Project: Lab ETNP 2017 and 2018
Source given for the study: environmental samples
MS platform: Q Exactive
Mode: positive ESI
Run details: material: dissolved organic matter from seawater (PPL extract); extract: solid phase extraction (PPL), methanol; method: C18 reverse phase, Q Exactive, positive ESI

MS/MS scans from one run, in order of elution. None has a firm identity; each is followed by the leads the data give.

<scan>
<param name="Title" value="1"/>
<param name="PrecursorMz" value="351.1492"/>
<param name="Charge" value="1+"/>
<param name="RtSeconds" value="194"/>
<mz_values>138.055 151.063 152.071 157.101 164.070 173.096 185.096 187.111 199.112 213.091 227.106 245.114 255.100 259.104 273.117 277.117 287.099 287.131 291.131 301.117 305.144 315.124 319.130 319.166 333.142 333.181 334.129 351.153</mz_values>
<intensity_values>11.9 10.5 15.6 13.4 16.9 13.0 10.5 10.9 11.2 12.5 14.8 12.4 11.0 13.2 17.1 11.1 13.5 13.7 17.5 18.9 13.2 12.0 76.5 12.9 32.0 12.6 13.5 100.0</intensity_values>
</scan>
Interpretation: Likely calcium adduct ion: CaC14H31O5S+. Confidence 0.52.

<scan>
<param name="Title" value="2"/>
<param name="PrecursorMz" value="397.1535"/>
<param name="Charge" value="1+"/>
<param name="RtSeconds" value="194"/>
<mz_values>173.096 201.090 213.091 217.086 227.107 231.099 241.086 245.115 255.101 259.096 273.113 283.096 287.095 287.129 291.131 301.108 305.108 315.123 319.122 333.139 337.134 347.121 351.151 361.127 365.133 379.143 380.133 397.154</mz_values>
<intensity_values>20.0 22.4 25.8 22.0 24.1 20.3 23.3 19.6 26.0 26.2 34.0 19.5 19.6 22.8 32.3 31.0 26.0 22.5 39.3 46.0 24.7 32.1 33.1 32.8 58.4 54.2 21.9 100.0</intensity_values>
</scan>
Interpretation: Likely calcium adduct ion: CaC18H30N2O3Cl+. Confidence 0.70.

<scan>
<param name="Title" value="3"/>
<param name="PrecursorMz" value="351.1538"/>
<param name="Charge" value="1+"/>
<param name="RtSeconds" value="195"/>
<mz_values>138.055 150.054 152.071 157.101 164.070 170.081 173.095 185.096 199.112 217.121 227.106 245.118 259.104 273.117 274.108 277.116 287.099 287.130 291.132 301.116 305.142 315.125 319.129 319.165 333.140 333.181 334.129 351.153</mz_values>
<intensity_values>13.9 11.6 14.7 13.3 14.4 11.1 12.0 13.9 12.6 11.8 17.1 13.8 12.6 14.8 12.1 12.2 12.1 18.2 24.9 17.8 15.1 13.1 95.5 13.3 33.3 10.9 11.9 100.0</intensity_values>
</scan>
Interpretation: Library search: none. No confident formula. Losses from the precursor: C2H4O2 to 291.132. Low-mass fragments fit 170.081 C8H12NO3+, 157.101 C12H13+, 152.071 C8H10NO2+.

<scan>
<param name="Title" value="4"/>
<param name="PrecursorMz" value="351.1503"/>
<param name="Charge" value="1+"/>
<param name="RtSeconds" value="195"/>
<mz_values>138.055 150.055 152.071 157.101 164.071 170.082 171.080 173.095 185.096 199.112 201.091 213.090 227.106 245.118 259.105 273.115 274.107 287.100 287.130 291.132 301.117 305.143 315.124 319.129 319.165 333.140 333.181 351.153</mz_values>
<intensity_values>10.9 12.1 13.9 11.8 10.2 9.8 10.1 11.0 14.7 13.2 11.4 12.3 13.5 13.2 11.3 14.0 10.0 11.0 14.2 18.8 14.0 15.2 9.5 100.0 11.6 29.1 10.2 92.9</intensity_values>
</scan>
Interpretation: Likely calcium adduct ion: CaC14H31O5S+. Confidence 0.52.

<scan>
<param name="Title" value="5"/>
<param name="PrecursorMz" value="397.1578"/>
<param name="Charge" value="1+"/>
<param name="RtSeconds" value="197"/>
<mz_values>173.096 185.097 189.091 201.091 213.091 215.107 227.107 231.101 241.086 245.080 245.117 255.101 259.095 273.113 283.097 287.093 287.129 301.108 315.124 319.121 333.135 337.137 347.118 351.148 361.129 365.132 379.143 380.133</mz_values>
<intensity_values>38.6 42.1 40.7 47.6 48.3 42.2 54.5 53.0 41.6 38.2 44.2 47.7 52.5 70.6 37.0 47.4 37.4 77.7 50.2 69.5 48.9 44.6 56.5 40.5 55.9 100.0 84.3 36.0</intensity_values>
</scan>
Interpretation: Likely calcium adduct ion: CaC18H30N2O3Cl+. Confidence 0.70.

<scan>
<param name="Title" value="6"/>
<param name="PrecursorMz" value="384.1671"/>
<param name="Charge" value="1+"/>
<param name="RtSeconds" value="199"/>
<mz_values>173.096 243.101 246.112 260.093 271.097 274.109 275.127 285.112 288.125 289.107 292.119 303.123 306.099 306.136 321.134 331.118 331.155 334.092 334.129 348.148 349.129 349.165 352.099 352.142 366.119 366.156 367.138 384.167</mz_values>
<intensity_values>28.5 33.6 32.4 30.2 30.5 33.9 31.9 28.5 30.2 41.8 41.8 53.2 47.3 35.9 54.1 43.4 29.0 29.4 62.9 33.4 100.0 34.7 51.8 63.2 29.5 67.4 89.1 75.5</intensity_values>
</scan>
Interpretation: Tentative composition C18H26NO8+. Confidence 0.73.
Peak formulas, by exact mass: 173.096 = C12H13O+; 243.101 = C15H15O3+; 246.112 = C14H16NO3+; 271.097 = C16H15O4+; 275.127 = C16H19O4+; 285.112 = C17H17O4+ loss of CH9NO4; 289.107 = C16H17O5+ loss of C2H9NO3; 292.119 = C15H18NO5+ loss of C3H8O3; 303.123 = C17H19O5+ loss of CH7NO3; 306.099 = C15H16NO6+ loss of C3H10O2; 321.134 = C17H21O6+ loss of CH5NO2; 331.118 = C18H19O6+ loss of 2 H2O + NH3; 334.129 = C17H20NO6+ loss of CH6O2; 349.129 = C18H21O7+ loss of H2O + NH3; 366.156 = C18H24NO7+ loss of H2O; 367.138 = C18H23O8+ loss of NH3; 384.167 = precursor

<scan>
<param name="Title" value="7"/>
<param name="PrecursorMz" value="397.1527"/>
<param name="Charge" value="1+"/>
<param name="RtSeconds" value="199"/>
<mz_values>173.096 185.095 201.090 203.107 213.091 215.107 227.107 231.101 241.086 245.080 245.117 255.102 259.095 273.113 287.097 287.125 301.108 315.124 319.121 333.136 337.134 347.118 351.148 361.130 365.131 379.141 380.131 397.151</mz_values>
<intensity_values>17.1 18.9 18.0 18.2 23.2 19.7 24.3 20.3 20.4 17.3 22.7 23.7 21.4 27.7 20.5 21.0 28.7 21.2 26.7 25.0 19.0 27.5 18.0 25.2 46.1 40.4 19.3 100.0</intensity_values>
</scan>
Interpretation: Tentative composition C19H26ClN2O5+. Another ion of the same compound would help confirm this. Confidence 0.77.
Peak formulas, by exact mass: 173.096 = C12H13O+; 185.095 = C13H13O+; 201.090 = C13H13O2+; 203.107 = C13H15O2+; 213.091 = C14H13O2+; 215.107 = C14H15O2+; 227.107 = C15H15O2+; 231.101 = C14H15O3+; 241.086 = C12H16ClNO2+•; 245.080 = C14H13O4+; 245.117 = C15H17O3+; 255.102 = C16H15O3+; 259.095 = C15H15O4+; 273.113 = C16H17O4+; 301.108 = C14H20ClNO4+•; 315.124 = C15H22ClNO4+•; 319.121 = C17H20ClN2O2+ loss of C2H6O3; 333.136 = C18H22ClN2O2+ loss of CH2O2 + H2O; 351.148 = C18H24ClN2O3+ loss of CH2O2; 361.130 = C19H22ClN2O3+ loss of 2 H2O; 379.141 = C19H24ClN2O4+ loss of H2O; 397.151 = precursor

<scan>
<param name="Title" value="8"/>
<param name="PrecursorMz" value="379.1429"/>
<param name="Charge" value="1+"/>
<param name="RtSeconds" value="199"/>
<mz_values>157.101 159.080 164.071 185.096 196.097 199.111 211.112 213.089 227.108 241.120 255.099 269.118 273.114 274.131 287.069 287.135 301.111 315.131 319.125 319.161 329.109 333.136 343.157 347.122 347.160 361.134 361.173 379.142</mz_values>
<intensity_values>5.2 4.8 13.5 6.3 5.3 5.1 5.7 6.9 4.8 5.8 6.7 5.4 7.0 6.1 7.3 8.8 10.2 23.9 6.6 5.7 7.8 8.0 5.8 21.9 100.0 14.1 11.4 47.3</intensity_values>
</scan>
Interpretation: Tentative composition C19H24ClN2O4+. This scan alone may not settle the call.

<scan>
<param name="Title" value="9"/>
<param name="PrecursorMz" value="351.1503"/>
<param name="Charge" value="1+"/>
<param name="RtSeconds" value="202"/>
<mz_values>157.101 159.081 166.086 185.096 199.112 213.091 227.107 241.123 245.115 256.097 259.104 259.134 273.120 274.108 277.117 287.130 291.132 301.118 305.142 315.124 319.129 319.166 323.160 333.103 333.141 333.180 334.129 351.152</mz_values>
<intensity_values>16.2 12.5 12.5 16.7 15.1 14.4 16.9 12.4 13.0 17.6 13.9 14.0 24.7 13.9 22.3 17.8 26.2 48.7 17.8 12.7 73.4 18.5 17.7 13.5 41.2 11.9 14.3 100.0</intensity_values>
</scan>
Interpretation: Likely calcium adduct ion: CaC14H31O5S+. Confidence 0.52.

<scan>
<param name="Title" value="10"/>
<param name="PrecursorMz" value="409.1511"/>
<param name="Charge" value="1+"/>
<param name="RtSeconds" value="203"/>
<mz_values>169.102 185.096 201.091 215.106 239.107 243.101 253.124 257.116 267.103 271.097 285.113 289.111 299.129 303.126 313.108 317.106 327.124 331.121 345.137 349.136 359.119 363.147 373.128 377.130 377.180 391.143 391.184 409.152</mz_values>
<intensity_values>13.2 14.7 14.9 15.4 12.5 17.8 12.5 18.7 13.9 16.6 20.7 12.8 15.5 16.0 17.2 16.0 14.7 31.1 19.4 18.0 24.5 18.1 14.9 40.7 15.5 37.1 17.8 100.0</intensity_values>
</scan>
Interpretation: Ion C20H25O9+, likely [M+H]+ of C20H24O9; structure open. This scan alone may not settle the call. Confidence 0.87.
Peak formulas, by exact mass: 169.102 = C13H13+; 185.096 = C13H13O+; 201.091 = C13H13O2+; 215.106 = C14H15O2+; 239.107 = C16H15O2+; 243.101 = C15H15O3+; 267.103 = C17H15O3+; 271.097 = C16H15O4+; 285.113 = C17H17O4+; 299.129 = C18H19O4+; 313.108 = C18H17O5+ loss of C2H8O4; 327.124 = C19H19O5+ loss of CH6O4; 373.128 = C20H21O7+ loss of 2 H2O; 409.152 = precursor

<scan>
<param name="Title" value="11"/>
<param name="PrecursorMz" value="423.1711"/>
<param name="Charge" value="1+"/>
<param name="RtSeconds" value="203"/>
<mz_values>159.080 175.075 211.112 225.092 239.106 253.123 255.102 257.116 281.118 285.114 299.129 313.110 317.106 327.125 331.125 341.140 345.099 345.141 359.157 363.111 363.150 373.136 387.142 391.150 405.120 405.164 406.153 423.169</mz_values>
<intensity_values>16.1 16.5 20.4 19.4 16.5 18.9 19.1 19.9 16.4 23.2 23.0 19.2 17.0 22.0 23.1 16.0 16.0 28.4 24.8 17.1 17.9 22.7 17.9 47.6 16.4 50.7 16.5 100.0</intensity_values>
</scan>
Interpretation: Likely metal adduct ion. This scan alone may not settle the call. Confidence 0.80.

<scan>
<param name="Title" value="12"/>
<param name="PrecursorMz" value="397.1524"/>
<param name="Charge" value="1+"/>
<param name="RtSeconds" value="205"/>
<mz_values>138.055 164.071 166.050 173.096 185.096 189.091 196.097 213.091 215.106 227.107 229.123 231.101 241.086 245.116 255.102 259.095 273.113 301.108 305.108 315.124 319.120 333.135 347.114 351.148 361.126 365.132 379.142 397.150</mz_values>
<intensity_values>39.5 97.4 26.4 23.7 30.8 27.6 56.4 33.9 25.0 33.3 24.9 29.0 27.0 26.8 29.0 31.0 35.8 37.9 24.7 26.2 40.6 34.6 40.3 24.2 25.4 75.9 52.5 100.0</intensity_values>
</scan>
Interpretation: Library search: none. No confident formula. Losses from the precursor: H2O to 379.142, CH2O2 to 351.148, CH2O2 + H2O to 333.135. Low-mass fragments fit 138.055 C7H8NO2+.

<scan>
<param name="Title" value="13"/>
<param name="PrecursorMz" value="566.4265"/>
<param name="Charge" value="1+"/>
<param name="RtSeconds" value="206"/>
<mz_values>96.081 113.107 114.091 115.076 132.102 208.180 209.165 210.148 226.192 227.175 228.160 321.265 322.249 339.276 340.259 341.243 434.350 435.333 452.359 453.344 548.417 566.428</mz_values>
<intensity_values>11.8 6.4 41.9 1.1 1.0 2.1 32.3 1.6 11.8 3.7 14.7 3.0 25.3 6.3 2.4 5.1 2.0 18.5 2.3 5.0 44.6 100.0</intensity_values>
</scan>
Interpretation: [M+H]+ of C30H55N5O5; best candidate, uncertain: O=C1CCCCCNC(=O)CCCCCNC(=O)CCCCCNC(=O)CCCCCNC(=O)CCCCCN1. Confidence 0.58.
Candidates for C30H55N5O5 [M+H]+, with the chance of each: O=C1CCCCCNC(=O)CCCCCNC(=O)CCCCCNC(=O)CCCCCNC(=O)CCCCCN1: 0.58; other: 0.42
Peak formulas, by exact mass: 96.081 = C6H10N+; 113.107 = C6H13N2+; 114.091 = C6H12NO+; 208.180 = C12H22N3+; 209.165 = C12H21N2O+; 226.192 = C12H24N3O+; 227.175 = C12H23N2O2+; 228.160 = C12H22NO3+; 321.265 = C18H33N4O+; 322.249 = C18H32N3O2+; 339.276 = C18H35N4O2+; 340.259 = C18H34N3O3+; 341.243 = C18H33N2O4+; 435.333 = C24H43N4O3+; 452.359 = C24H46N5O3+; 453.344 = C24H45N4O4+; 548.417 = C30H54N5O4+ loss of H2O; 566.428 = precursor

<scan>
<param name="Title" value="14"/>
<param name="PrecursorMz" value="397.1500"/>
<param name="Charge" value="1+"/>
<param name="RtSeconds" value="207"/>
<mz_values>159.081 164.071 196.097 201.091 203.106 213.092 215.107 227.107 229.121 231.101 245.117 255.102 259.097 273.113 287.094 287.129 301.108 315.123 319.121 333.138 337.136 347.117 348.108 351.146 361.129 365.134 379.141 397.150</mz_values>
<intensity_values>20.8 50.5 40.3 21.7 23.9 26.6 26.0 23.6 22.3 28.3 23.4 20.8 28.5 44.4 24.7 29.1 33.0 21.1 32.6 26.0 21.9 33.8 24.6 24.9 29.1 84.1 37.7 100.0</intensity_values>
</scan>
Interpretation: Ion C19H25O9+, likely [M+H]+ of C19H24O9; structure open. This scan alone may not settle the call. Confidence 0.91.
Peak formulas, by exact mass: 159.081 = C11H11O+; 201.091 = C13H13O2+; 203.106 = C13H15O2+; 213.092 = C14H13O2+; 215.107 = C14H15O2+; 227.107 = C15H15O2+; 229.121 = C15H17O2+; 231.101 = C14H15O3+; 245.117 = C15H17O3+; 255.102 = C16H15O3+; 259.097 = C15H15O4+; 273.113 = C16H17O4+; 287.129 = C17H19O4+; 301.108 = C17H17O5+ loss of C2H8O4; 315.123 = C18H19O5+ loss of CH6O4; 361.129 = C19H21O7+ loss of 2 H2O; 397.150 = precursor

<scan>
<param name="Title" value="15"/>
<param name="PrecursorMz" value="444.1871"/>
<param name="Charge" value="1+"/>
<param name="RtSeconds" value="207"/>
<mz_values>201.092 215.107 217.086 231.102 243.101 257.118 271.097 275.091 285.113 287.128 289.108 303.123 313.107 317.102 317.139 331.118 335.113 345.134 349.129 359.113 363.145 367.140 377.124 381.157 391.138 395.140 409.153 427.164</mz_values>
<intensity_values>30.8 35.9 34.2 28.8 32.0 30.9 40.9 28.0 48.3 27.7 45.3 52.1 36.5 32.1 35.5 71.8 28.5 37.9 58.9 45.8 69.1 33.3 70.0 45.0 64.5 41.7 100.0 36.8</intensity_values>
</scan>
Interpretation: Ion C20H30NO10+, likely [M+NH4]+ of C20H26O10; structure open. Confidence 0.95.
Peak formulas, by exact mass: 201.092 = C13H13O2+; 215.107 = C14H15O2+; 217.086 = C13H13O3+; 231.102 = C14H15O3+; 243.101 = C15H15O3+; 285.113 = C17H17O4+; 287.128 = C17H19O4+; 303.123 = C17H19O5+; 313.107 = C18H17O5+; 317.102 = C17H17O6+; 317.139 = C18H21O5+; 331.118 = C18H19O6+; 335.113 = C17H19O7+; 345.134 = C19H21O6+ loss of CH9NO4; 349.129 = C18H21O7+ loss of C2H9NO3; 359.113 = C19H19O7+ loss of CH11NO3; 363.145 = C19H23O7+ loss of CH7NO3; 367.140 = C18H23O8+ loss of C2H7NO2; 377.124 = C19H21O8+ loss of CH9NO2; 391.138 = C20H23O8+ loss of 2 H2O + NH3

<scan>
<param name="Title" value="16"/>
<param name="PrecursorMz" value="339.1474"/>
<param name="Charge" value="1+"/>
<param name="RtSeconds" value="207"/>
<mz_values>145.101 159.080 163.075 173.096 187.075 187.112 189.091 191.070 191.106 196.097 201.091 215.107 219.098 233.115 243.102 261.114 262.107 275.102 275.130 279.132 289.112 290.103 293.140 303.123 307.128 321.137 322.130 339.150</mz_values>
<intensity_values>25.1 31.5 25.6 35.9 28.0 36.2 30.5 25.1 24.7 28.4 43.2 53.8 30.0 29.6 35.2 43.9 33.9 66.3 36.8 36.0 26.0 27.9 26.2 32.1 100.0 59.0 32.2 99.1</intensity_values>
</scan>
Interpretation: Likely calcium adduct ion: CaC14H25N3O4+. Confidence 0.51.

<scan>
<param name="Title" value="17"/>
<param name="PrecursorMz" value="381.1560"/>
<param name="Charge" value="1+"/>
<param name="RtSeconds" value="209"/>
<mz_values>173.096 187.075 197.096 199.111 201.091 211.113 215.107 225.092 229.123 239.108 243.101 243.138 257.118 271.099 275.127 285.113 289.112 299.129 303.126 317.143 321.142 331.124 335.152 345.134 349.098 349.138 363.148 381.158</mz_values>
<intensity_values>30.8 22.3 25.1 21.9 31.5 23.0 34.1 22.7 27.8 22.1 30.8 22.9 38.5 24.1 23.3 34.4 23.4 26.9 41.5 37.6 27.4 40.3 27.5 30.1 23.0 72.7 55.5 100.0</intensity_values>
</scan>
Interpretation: Ion C19H25O8+, likely [M+H]+ of C19H24O8; structure open. This scan alone may not settle the call. Confidence 0.71.
Peak formulas, by exact mass: 173.096 = C12H13O+; 187.075 = C12H11O2+; 197.096 = C14H13O+; 199.111 = C14H15O+; 201.091 = C13H13O2+; 211.113 = C15H15O+; 215.107 = C14H15O2+; 229.123 = C15H17O2+; 239.108 = C16H15O2+; 243.101 = C15H15O3+; 243.138 = C16H19O2+; 257.118 = C16H17O3+; 275.127 = C16H19O4+; 285.113 = C17H17O4+ loss of C2H8O4; 299.129 = C18H19O4+ loss of CH6O4; 345.134 = C19H21O6+ loss of 2 H2O; 381.158 = precursor

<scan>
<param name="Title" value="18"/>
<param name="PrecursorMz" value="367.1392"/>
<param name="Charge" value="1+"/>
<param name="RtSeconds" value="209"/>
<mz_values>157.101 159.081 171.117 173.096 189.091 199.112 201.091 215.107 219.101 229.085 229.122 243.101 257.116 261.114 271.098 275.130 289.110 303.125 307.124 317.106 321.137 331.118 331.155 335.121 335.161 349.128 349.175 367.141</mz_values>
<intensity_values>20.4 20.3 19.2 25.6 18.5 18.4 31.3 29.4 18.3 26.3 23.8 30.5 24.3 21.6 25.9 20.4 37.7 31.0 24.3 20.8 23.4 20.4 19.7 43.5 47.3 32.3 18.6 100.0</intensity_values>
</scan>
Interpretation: Tentative composition C18H23O8+. Confidence 0.81.
Peak formulas, by exact mass: 157.101 = C12H13+; 159.081 = C11H11O+; 171.117 = C13H15+; 173.096 = C12H13O+; 189.091 = C12H13O2+; 199.112 = C14H15O+; 201.091 = C13H13O2+; 215.107 = C14H15O2+; 219.101 = C13H15O3+; 229.085 = C14H13O3+; 229.122 = C15H17O2+; 243.101 = C15H15O3+; 257.116 = C16H17O3+; 331.118 = C18H19O6+ loss of 2 H2O; 349.128 = C18H21O7+ loss of H2O; 367.141 = precursor

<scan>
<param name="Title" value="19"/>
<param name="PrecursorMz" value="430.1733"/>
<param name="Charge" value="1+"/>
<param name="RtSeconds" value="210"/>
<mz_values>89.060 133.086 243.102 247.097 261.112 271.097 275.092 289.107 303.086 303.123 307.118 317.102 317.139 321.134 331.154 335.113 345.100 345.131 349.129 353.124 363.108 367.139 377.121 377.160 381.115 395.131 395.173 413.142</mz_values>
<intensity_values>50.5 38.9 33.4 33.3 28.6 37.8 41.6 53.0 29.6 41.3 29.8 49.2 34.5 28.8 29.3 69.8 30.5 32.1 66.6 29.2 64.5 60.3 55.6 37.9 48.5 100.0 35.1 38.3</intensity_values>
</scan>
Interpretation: Ion C19H28NO10+, likely [M+NH4]+ of C19H24O10; structure open. Confidence 0.96.
Peak formulas, by exact mass: 89.060 = C4H9O2+; 133.086 = C6H13O3+; 247.097 = C14H15O4+; 261.112 = C15H17O4+; 271.097 = C16H15O4+; 289.107 = C16H17O5+; 303.086 = C16H15O6+; 303.123 = C17H19O5+; 307.118 = C16H19O6+; 317.102 = C17H17O6+; 317.139 = C18H21O5+; 321.134 = C17H21O6+; 335.113 = C17H19O7+ loss of C2H9NO3; 349.129 = C18H21O7+ loss of CH7NO3; 353.124 = C17H21O8+ loss of C2H7NO2; 363.108 = C18H19O8+ loss of CH9NO2; 367.139 = C18H23O8+ loss of CH5NO2
